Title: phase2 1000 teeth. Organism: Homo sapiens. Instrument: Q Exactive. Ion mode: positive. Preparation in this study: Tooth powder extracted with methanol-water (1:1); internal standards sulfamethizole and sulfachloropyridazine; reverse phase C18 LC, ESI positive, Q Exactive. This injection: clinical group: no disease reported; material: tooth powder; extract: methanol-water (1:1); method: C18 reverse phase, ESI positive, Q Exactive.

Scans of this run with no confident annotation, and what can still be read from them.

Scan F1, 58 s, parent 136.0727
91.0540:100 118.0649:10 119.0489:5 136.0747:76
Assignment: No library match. No formula scored well.

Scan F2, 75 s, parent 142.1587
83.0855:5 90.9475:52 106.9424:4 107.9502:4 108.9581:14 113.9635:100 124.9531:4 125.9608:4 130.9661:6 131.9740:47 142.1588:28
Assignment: Likely inorganic or metal-containing ion.

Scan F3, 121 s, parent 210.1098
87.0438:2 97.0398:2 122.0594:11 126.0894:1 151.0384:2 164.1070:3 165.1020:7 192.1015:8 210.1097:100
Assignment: Ion formula C9H17NNaO3+; adduct and structure open. This ion alone may not settle the call.

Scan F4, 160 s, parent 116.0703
88.0756:100[C4H10NO+ (loss of CO)] 92.9989:12 116.0704:42[C5H10NO2+ (precursor)]
Assignment: Ion C5H10NO2+, likely [M+H]+ of C5H9NO2; structure open.

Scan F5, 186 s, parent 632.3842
89.0596:17[C4H9O2+] 113.0595:100[C6H9O2+] 133.0858:12[C6H13O3+] 157.0854:3
Assignment: [M+NH4]+ of C28H54O14; best candidate, uncertain: C=C(C)C(=O)OCCOCCOCCOCCOCCOCCOCCOCCOCCOCCOCCOCCO.
Structure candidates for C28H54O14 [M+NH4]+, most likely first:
- C=C(C)C(=O)OCCOCCOCCOCCOCCOCCOCCOCCOCCOCCOCCOCCO, p=62%
- something else, p=38%

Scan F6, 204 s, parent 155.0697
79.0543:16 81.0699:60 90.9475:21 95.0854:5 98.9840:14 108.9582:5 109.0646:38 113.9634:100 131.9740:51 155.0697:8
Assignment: Ion formula C8H11O3+; adduct and structure open. Much of the strong signal is not assigned to this ion.

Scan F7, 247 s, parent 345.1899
81.1138:5 151.0577:5 169.0856:86[C9H13O3+ (loss of C8H16O4)] 197.0807:100[C10H13O4+ (loss of C7H16O3)] 326.1754:5
Assignment: Best ion formula, uncertain: C17H29O7+. This ion alone may not settle the call.

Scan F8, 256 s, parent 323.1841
81.0700:3 83.0491:11[C5H7O+] 101.0596:7[C5H9O2+] 107.0489:7[C7H7O+] 147.0799:4 149.0594:12[C9H9O2+ (loss of C9H18O3)] 161.0805:12[C7H13O4+ (loss of C11H14O)] 163.1115:100[C11H15O+ (loss of C7H12O4)] 267.1220:12[C14H19O5+ (loss of C4H8)] 323.1844:73[C18H27O5+ (precursor)]
Assignment: Best ion formula, uncertain: C18H27O5+.
Structure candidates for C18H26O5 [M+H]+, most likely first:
- CC(C)(C)c1cc(CCC(=O)OCC2(CO)COC2)ccc1O (in silico), p=14%
- something else, p=86%

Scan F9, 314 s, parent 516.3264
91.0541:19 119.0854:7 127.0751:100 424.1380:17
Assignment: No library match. Ranked ion formulas (unconfirmed): C25H46N3O8+, score 0.13. By mass alone: 127.0751 C7H11O2+, 119.0854 C9H11+, 91.0541 C7H7+. Possible markers: 91.0541 (benzyl or tropylium).

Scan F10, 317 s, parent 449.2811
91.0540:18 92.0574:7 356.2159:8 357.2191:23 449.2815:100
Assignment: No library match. Ranked ion formulas (unconfirmed): C25H41N2O3S+, score 0.36. By mass alone: 91.0540 C7H7+. Possible markers: 91.0540 (benzyl or tropylium).

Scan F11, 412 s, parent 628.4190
107.0488:76[C7H7O+] 149.0593:78[C9H9O2+] 163.1114:8[C11H15O+] 205.1217:12[C13H17O2+] 219.1739:38[C15H23O+] 221.0804:43[C12H13O4+] 297.1091:13 387.1429:100[C21H23O7+]
Assignment: Ion C37H58NO7+, likely [M+NH4]+ of C37H54O7; structure open.
Structure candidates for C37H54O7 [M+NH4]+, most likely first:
- CC(C)(C)c1cc(CCC(=O)OCC(=O)COC(=O)CCc2cc(C(C)(C)C)c(O)c(C(C)(C)C)c2)cc(C(C)(C)C)c1O (in silico), p=14%
- CC(C)(C)c1cc(CCC(=O)OCCC(=O)OC(=O)CCc2cc(C(C)(C)C)c(O)c(C(C)(C)C)c2)cc(C(C)(C)C)c1O (in silico), p=4%
- something else, p=82%

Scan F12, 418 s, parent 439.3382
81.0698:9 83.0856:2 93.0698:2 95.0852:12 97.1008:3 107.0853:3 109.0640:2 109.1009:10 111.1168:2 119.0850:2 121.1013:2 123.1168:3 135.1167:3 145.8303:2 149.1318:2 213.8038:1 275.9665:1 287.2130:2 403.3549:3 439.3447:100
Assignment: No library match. Ranked ion formulas (unconfirmed): C26H47O5+, score 0.37; C30H47S+, score 0.22. By mass alone: 149.1318 C11H17+, 135.1167 C10H15+, 123.1168 C9H15+, 121.1013 C9H13+, 119.0850 C9H11+, 111.1168 C8H15+, 109.1009 C8H13+, 107.0853 C8H11+, 97.1008 C7H13+, 95.0852 C7H11+, 93.0698 C7H9+, 83.0856 C6H11+, 81.0698 C6H9+.

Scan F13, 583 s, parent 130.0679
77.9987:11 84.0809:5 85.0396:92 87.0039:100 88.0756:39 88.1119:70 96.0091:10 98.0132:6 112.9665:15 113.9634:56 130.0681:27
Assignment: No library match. No formula scored well. By mass alone: 84.0809 C5H10N+.

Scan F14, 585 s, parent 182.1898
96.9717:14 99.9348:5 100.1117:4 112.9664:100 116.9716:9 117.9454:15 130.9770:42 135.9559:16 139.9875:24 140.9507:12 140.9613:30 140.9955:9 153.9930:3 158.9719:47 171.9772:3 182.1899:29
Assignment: Best ion formula, uncertain: C12H24N+. Much of the strong signal is not assigned to this ion.
